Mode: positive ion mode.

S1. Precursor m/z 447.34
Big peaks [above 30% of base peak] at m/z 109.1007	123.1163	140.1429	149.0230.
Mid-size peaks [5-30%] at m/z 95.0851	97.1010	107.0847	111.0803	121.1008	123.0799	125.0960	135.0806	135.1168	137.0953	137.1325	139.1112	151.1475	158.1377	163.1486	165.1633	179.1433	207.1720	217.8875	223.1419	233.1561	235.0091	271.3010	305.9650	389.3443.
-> By mass alone: 165.1633 C12H21+, 151.1475 C11H19+, 140.1429 C9H18N+, 139.1112 C9H15O+, 137.1325 C10H17+, 135.1168 C10H15+, 135.0806 C9H11O+, 125.0960 C8H13O+, 123.1163 C9H15+, 123.0799 C8H11O+, 121.1008 C9H13+, 111.0803 C7H11O+, 109.1007 C8H13+, 107.0847 C8H11+, 97.1010 C7H13+, 95.0851 C7H11+. Observed at 37.0 min.

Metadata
Source: Homo sapiens
MS platform: LTQ Orbitrap Velos
Sample: time: 24 h; material: primary human microvascular endothelial cells; method: lipidomics, positive mode, HSS T3 column, LTQ Orbitrap Velos; extract: MPLEx chloroform phase (lipids); treatment: icMERS-CoV infection
Dataset: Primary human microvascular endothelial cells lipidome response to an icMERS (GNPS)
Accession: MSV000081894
